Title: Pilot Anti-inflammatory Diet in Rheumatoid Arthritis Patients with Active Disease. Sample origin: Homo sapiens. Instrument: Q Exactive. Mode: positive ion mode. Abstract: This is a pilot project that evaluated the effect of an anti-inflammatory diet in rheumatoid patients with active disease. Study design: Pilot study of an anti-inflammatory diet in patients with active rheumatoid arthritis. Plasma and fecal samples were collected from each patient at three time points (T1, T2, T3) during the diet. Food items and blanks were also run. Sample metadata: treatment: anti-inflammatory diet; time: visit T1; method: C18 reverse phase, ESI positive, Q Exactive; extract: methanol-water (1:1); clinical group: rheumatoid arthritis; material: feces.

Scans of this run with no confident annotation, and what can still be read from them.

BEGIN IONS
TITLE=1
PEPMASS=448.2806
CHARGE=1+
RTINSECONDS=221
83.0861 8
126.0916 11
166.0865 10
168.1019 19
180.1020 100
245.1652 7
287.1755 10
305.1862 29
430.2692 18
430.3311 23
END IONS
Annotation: Tentative composition C24H38N3O5+.
Assigned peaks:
  83.0861: C6H11+
  126.0916: C7H12NO+
  166.0865: C9H12NO2+
  168.1019: C9H14NO2+
  180.1020: C10H14NO2+
  245.1652: C15H21N2O+
  287.1755: C17H23N2O2+ loss of C7H15NO3
  305.1862: C17H25N2O3+ loss of C7H13NO2
  430.2692: C24H36N3O4+ loss of H2O

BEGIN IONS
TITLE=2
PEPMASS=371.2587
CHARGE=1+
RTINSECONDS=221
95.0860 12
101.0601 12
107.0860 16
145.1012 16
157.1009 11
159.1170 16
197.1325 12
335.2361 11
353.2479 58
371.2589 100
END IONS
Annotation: Neutral losses: H2O to 353.2479. Fragments with one fitting formula: 159.1170 C12H15+, 157.1009 C12H13+, 145.1012 C11H13+, 107.0860 C8H11+, 101.0601 C5H9O2+, 95.0860 C7H11+. No confident formula. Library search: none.

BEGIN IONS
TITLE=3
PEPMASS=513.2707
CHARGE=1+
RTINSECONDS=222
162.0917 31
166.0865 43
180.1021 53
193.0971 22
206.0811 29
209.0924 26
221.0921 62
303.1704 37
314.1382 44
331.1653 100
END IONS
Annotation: Ranked ion formulas (unconfirmed): C27H37N4O6+ (100% of fragment height). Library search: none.

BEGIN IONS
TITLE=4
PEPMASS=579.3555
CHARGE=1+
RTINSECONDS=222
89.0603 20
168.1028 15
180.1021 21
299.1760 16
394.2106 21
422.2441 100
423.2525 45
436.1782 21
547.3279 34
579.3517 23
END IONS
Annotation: Tentative composition C33H47N4O5+.
Assigned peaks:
  168.1028: C9H14NO2+
  180.1021: C10H14NO2+
  299.1760: C18H23N2O2+
  422.2441: C25H32N3O3+ loss of C8H15NO2
  547.3279: C32H43N4O4+ loss of CH4O
  579.3517: C33H47N4O5+ precursor

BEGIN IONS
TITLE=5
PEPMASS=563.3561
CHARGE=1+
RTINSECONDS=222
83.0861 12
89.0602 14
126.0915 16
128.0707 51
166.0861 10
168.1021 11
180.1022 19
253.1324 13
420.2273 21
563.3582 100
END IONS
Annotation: Fragments with one fitting formula: 126.0915 C7H12NO+, 89.0602 C4H9O2+, 83.0861 C6H11+. Often a marker: 89.0602 (polyethylene glycol unit); isomers are possible. No confident formula. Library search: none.

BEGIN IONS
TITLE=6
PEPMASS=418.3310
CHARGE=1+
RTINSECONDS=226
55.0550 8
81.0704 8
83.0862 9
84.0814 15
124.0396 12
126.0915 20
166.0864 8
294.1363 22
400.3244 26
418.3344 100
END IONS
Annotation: Tentative composition C26H44NO3+.
Assigned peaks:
  55.0550: C4H7+
  81.0704: C6H9+
  83.0862: C6H11+
  84.0814: C5H10N+
  124.0396: C6H6NO2+
  126.0915: C7H12NO+
  166.0864: C9H12NO2+
  418.3344: C26H44NO3+ precursor

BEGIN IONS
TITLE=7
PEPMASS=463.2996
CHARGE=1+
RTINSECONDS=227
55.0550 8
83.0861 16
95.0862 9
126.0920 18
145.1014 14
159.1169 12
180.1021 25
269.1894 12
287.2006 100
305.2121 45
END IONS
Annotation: Ranked ion formulas (unconfirmed): C26H43N2O3S+ (90% of fragment height). The first would be C26H42N2O3S as [M+H]+. Under C26H43N2O3S+: fragments: 305.2121 C19H29O3+, 287.2006 C19H27O2+, 269.1894 C19H25O+, 180.1021 C10H14NO2+, 159.1169 C12H15+, 145.1014 C11H13+, 126.0920 C7H12NO+, 95.0862 C7H11+, 83.0861 C6H11+, 55.0550 C4H7+. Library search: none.

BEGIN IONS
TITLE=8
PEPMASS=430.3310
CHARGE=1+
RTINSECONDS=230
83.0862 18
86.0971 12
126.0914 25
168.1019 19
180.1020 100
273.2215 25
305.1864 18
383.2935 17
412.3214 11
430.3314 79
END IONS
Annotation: Ion formula C27H44NO3+; adduct and structure open. This scan alone may not settle the call.
Assigned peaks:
  83.0862: C6H11+
  86.0971: C5H12N+
  126.0914: C7H12NO+
  168.1019: C9H14NO2+
  180.1020: C10H14NO2+
  273.2215: C19H29O+ loss of C8H15NO2
  412.3214: C27H42NO2+ loss of H2O
  430.3314: C27H44NO3+ precursor

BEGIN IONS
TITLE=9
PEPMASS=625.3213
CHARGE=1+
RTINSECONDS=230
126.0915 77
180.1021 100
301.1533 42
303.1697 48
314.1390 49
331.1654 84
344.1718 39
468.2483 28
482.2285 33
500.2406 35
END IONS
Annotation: Tentative composition C33H45N4O8+. Another ion of the same compound would help confirm this.
Assigned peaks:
  126.0915: C7H12NO+
  180.1021: C10H14NO2+
  301.1533: C14H23NO6+•
  303.1697: C17H23N2O3+
  314.1390: C18H20NO4+
  331.1654: C18H23N2O4+
  344.1718: C16H26NO7+
  482.2285: C26H32N3O6+ loss of C7H13NO2
  500.2406: C26H34N3O7+ loss of C7H11NO

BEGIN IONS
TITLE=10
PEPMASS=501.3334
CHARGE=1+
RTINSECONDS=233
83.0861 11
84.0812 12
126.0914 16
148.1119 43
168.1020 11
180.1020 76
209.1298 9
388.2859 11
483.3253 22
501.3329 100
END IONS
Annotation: Tentative composition C29H45N2O5+.
Assigned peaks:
  83.0861: C6H11+
  84.0812: C5H10N+
  126.0914: C7H12NO+
  148.1119: C10H14N+
  168.1020: C9H14NO2+
  180.1020: C10H14NO2+
  209.1298: C11H17N2O2+
  388.2859: C24H38NO3+ loss of C5H7NO2
  501.3329: C29H45N2O5+ precursor

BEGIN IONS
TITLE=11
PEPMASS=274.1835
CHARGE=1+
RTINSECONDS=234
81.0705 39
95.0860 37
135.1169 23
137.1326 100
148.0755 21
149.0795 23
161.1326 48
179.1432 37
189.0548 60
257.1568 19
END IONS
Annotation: Tentative composition C14H28NO2S+.
Assigned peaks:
  81.0705: C6H9+ loss of C8H19NO2S
  95.0860: C7H11+ loss of C7H17NO2S
  135.1169: C10H15+ loss of C4H13NO2S
  137.1326: C10H17+ loss of C4H11NO2S
  161.1326: C12H17+ loss of C2H11NO2S
  179.1432: C12H19O+ loss of C2H9NOS
  257.1568: C14H25O2S+ loss of NH3

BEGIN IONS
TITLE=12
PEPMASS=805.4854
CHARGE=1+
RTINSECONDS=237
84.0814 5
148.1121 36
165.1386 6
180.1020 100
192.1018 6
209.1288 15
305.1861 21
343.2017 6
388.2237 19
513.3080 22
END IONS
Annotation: Fragments with one fitting formula: 165.1386 C10H17N2+, 148.1121 C10H14N+, 84.0814 C5H10N+. No confident formula. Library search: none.

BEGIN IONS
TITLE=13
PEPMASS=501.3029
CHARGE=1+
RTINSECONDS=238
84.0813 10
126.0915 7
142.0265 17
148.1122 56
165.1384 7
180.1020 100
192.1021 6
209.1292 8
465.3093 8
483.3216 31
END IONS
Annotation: Fragments with one fitting formula: 165.1384 C10H17N2+, 148.1122 C10H14N+, 126.0915 C7H12NO+, 84.0813 C5H10N+. No confident formula. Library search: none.

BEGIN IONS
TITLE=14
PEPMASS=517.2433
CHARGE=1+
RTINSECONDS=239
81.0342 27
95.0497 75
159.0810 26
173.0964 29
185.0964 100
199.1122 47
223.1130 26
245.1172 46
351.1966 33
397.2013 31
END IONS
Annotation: Ion C28H37O9+, likely [M+H]+ of C28H36O9; structure open.
Assigned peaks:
  81.0342: C5H5O+
  95.0497: C6H7O+
  159.0810: C11H11O+
  173.0964: C12H13O+
  185.0964: C13H13O+
  199.1122: C14H15O+
  223.1130: C16H15O+
  245.1172: C15H17O3+
  351.1966: C23H27O3+ loss of C5H10O6
  397.2013: C24H29O5+ loss of C4H8O4

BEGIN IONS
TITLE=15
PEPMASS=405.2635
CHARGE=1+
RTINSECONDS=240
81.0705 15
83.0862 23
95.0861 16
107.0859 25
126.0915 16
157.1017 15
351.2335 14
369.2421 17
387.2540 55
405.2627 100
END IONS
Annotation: Neutral losses: H2O to 387.2540, 2 H2O to 369.2421, 3 H2O to 351.2335. Fragments with one fitting formula: 157.1017 C12H13+, 107.0859 C8H11+, 95.0861 C7H11+, 83.0862 C6H11+, 81.0705 C6H9+. No confident formula. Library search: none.

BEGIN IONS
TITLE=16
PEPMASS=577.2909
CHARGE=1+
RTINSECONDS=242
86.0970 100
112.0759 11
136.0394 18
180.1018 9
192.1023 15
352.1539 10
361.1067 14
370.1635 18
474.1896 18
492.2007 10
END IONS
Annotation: Ion C33H41N2O7+, likely [M+H]+ of C33H40N2O7; structure open.
Assigned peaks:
  86.0970: C5H12N+
  112.0759: C6H10NO+
  136.0394: C7H6NO2+
  180.1018: C10H14NO2+
  192.1023: C11H14NO2+
  352.1539: C21H22NO4+
  361.1067: C22H17O5+
  492.2007: C28H30NO7+ loss of C5H11N

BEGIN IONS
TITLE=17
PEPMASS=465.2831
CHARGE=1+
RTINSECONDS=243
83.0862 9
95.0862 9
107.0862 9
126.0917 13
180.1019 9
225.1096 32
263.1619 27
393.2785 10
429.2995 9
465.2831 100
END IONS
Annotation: Tentative composition C24H42NaO7+.
Assigned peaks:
  83.0862: C6H11+
  95.0862: C7H11+
  107.0862: C8H11+
  225.1096: C10H18NaO4+
  263.1619: C14H24NaO3+
  465.2831: C24H42NaO7+ precursor

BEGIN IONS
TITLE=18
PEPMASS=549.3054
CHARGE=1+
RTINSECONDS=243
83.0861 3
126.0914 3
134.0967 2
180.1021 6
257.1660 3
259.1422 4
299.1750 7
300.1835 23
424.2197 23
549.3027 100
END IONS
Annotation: Fragments with one fitting formula: 134.0967 C9H12N+, 83.0861 C6H11+. No confident formula. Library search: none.

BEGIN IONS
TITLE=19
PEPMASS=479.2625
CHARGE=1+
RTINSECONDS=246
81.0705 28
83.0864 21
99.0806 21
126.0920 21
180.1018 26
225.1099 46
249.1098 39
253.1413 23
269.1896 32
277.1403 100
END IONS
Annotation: Fragments with one fitting formula: 126.0920 C7H12NO+, 99.0806 C6H11O+, 83.0864 C6H11+, 81.0705 C6H9+. No confident formula. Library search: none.

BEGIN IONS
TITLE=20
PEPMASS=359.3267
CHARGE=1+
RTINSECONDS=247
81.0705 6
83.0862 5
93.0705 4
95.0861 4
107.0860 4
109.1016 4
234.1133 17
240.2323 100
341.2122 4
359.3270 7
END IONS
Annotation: Tentatively CCCCCCCCCCCC(=O)NCCC[N+](C)(C)CC(O)CO or a related isomer (C20H43N2O3, [M]+). Class: Fatty Acyls.
Assigned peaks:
  81.0705: C6H9+
  83.0862: C6H11+
  93.0705: C7H9+
  95.0861: C7H11+
  107.0860: C8H11+
  109.1016: C8H13+
  240.2323: C15H30NO+ loss of C5H13NO2
  359.3270: C20H43N2O3+ precursor
Possible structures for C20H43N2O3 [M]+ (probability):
  CCCCCCCCCCCC(=O)NCCC[N+](C)(C)CC(O)CO: 0.53
  none of these: 0.47

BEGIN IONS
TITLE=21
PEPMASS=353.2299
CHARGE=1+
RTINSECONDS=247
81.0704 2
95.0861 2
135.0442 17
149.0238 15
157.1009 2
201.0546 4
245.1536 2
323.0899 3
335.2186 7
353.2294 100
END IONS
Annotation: Tentative composition C18H34NaO5+.
Assigned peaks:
  81.0704: C6H9+
  95.0861: C7H11+
  135.0442: C8H7O2+
  157.1009: C12H13+ loss of C6H21NaO5
  335.2186: C18H32NaO4+ loss of H2O
  353.2294: C18H34NaO5+ precursor

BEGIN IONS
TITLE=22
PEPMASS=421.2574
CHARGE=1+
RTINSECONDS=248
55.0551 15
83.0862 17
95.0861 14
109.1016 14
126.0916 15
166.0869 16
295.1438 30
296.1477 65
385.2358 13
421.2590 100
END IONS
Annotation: Neutral losses: 2 H2O to 385.2358. Fragments with one fitting formula: 126.0916 C7H12NO+, 109.1016 C8H13+, 95.0861 C7H11+, 83.0862 C6H11+, 55.0551 C4H7+. No confident formula. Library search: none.

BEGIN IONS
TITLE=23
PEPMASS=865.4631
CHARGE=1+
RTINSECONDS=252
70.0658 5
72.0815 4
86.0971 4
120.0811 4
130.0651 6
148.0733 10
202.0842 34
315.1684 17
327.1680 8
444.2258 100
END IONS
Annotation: Tentative composition C50H62N6NaO6+.
Assigned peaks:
  70.0658: C4H8N+
  72.0815: C4H10N+
  120.0811: C8H10N+
  130.0651: C9H8N+
  148.0733: C7H11NNaO+
  202.0842: C10H13NNaO2+

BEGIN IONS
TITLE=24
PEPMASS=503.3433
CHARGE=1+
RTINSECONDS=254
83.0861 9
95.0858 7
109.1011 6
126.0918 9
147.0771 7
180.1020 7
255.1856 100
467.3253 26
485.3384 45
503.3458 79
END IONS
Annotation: Fragments with one fitting formula: 147.0771 C5H11N2O3+, 126.0918 C7H12NO+, 109.1011 C8H13+, 95.0858 C7H11+, 83.0861 C6H11+. No confident formula. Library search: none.

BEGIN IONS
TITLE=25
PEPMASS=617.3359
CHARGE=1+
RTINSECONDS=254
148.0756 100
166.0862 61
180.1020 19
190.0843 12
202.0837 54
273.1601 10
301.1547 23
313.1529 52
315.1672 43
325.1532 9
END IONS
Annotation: No confident formula. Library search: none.

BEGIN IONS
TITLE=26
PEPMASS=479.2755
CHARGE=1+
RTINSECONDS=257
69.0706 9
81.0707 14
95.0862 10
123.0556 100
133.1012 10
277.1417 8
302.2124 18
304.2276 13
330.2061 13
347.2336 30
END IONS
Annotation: Neutral losses: C5H8O4 to 347.2336. Fragments with one fitting formula: 133.1012 C10H13+, 123.0556 C6H7N2O+, 95.0862 C7H11+, 81.0707 C6H9+, 69.0706 C5H9+. Ranked ion formulas (unconfirmed): C25H39N2O7+ (92% of fragment height). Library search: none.

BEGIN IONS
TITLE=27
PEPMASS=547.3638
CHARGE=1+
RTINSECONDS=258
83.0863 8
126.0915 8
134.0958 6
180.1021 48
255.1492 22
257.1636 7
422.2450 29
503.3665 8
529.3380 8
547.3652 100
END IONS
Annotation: Fragments with one fitting formula: 126.0915 C7H12NO+, 83.0863 C6H11+. No confident formula. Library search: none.

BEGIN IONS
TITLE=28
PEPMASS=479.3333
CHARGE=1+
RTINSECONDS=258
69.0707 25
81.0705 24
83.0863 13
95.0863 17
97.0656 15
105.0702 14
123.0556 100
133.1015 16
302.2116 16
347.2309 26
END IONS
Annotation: Fragments with one fitting formula: 133.1015 C10H13+, 123.0556 C6H7N2O+, 105.0702 C8H9+, 97.0656 C6H9O+, 95.0863 C7H11+, 83.0863 C6H11+, 81.0705 C6H9+, 69.0707 C5H9+. Ranked ion formulas (unconfirmed): C23H47N2O8+ (91% of fragment height). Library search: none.

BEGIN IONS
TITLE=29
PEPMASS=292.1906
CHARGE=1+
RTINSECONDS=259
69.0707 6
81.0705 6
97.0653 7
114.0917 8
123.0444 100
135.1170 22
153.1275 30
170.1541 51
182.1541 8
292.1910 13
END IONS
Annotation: [M+H]+ of C17H25NO3; best candidate, uncertain: N-[(3,4-dihydroxyphenyl)methyl]-8-methylnon-6-enamide, CC(C)C=CCCCCC(=O)NCc1ccc(O)c(O)c1.
Assigned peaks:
  69.0707: C5H9+
  81.0705: C6H9+
  97.0653: C6H9O+ loss of C11H17NO2
  114.0917: C6H12NO+ loss of C11H14O2
  123.0444: C7H7O2+ loss of C10H19NO
  135.1170: C10H15+ loss of C7H11NO3
  153.1275: C10H17O+ loss of C7H9NO2
  170.1541: C10H20NO+ loss of C7H6O2
  182.1541: C11H20NO+ loss of C6H6O2
  292.1910: C17H26NO3+ precursor
Possible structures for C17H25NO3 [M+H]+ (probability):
  N-[(3,4-dihydroxyphenyl)methyl]-8-methylnon-6-enamide, CC(C)C=CCCCCC(=O)NCc1ccc(O)c(O)c1: 0.61
  none of these: 0.39

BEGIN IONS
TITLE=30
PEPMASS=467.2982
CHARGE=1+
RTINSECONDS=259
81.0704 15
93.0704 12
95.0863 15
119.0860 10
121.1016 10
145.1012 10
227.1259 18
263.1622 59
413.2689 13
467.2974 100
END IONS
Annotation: Neutral losses: 3 H2O to 413.2689. Fragments with one fitting formula: 145.1012 C11H13+, 121.1016 C9H13+, 119.0860 C9H11+, 95.0863 C7H11+, 93.0704 C7H9+, 81.0704 C6H9+. No confident formula. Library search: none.

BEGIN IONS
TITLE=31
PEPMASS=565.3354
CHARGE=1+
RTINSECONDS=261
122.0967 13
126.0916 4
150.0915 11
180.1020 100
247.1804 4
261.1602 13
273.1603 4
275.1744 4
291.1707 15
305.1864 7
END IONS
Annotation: Tentative composition C32H45N4O5+. This scan alone may not settle the call.
Assigned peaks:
  122.0967: C8H12N+
  126.0916: C7H12NO+
  150.0915: C9H12NO+
  180.1020: C10H14NO2+
  247.1804: C15H23N2O+
  261.1602: C15H21N2O2+
  273.1603: C16H21N2O2+
  291.1707: C16H23N2O3+
  305.1864: C17H25N2O3+

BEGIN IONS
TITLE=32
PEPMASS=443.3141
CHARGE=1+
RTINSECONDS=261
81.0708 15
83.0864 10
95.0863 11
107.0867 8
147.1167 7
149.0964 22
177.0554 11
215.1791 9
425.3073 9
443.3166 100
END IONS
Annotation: Fragments with one fitting formula: 149.0964 C10H13O+, 147.1167 C11H15+, 95.0863 C7H11+, 83.0864 C6H11+, 81.0708 C6H9+. No confident formula. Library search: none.

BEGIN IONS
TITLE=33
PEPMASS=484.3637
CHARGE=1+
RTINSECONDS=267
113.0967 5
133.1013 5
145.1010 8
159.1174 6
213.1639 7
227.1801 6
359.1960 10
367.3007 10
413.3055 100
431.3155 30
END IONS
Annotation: Ion C27H50NO6+, likely [M+NH4]+ of C27H46O6; structure open.
Assigned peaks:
  113.0967: C7H13O+
  133.1013: C10H13+
  145.1010: C11H13+
  159.1174: C12H15+
  213.1639: C16H21+
  227.1801: C17H23+
  367.3007: C26H39O+ loss of CH11NO5
  413.3055: C27H41O3+ loss of H9NO3
  431.3155: C27H43O4+ loss of 2 H2O + NH3
Possible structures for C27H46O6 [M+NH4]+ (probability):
  CC(CCC(O)C(C)C(=O)O)C1CCC2C3C(O)CC4CC(O)CCC4(C)C3CC(O)C12C: 0.17
  CC(CCCC(C)(O)C(=O)O)C1CCC2C3C(O)CC4CC(O)CCC4(C)C3CC(O)C12C: 0.09
  CC(CCCC(C)C1CCC2C3C(O)CC4CC(O)C(O)CC4(C)C3CC(O)C12C)C(=O)O: 0.05
  CC(CC(O)CC(C)C1CCC2C3C(O)CC4CC(O)CCC4(C)C3CC(O)C12C)C(=O)O: 0.04
  CC(CCC(O)C(C)C(=O)O)C1C(O)CC2C3C(O)CC4CC(O)CCC4(C)C3CCC21C: 0.03
  none of these: 0.62

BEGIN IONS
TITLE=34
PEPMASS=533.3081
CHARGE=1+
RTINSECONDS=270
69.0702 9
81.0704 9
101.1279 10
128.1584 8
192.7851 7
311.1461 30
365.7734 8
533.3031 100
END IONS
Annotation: Fragments with one fitting formula: 81.0704 C6H9+, 69.0702 C5H9+. No confident formula. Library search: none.
